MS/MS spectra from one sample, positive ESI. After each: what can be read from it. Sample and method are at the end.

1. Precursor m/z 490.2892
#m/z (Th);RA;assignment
131.083;48;
141.067;239;
142.074;48;
169.099;127;
221.116;74;
248.162;56;
262.157;128;
280.165;35;
408.227;44;
426.242;60;
436.260;42;
454.274;999;
455.279;420;
456.282;74;
472.283;528;C24H39N3NaO5+ (H2O lost)
473.288;93;
474.291;50;
490.296;263;
Call: Ion C24H41N3NaO6+, likely [M+Na]+ of C24H41N3O6; structure open. Another ion of the same compound would help confirm this. (p = 0.72). Eluted at 4.4 min.

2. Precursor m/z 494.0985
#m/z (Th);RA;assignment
172.095;89;
226.029;63;
236.093;34;
237.100;52;
269.072;999;
270.076;183;
271.069;52;
295.089;183;
296.091;40;
349.029;64;
414.147;230;C21H24N3O4S+ (SO3 lost)
415.150;74;
494.104;84;precursor
Call: Ion C21H24N3O7S2+, likely [M+H]+ of C21H23N3O7S2; structure open. (p = 0.81). Eluted at 3.2 min.

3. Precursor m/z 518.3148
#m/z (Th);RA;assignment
104.107;348;C5H14NO+
146.978;108;
184.069;61;
313.272;395;C19H37O3+
314.279;52;
459.246;999;C21H41NaO7P+ (C3H9N lost)
460.251;87;
461.254;128;
462.236;97;
518.318;106;precursor
Call: Probably LPC 16:0, C24H50NO7P, as [M+Na]+. (p = 0.70). Eluted at 6.7 min.

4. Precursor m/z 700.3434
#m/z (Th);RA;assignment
70.065;36;
132.101;37;
201.123;85;C9H17N2O3+
229.117;82;
229.153;999;C11H21N2O3+
230.119;33;
230.157;107;
244.091;113;
286.135;34;
298.142;39;
341.145;42;
343.159;86;
359.118;47;
444.208;92;
472.207;219;C19H30N5O9+
473.211;33;
569.243;43;C25H37N4O11+
622.039;39;
Call: Best ion formula, uncertain: C30H50N7O12+. (p = 0.69). Eluted at 3.5 min.

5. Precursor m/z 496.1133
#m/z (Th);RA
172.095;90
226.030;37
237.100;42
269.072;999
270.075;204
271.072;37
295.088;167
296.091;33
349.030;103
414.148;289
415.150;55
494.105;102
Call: Best ion formula, uncertain: C21H24N3O7S2+. What was isolated is the M+2 isotope of that ion. (p = 0.55). Eluted at 3.2 min.

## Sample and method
Species: Homo sapiens
MS platform: maXis
Clinical group: Crohn's disease
Material: feces
Study: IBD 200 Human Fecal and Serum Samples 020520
Tags: human, fecal, IBD
Accession: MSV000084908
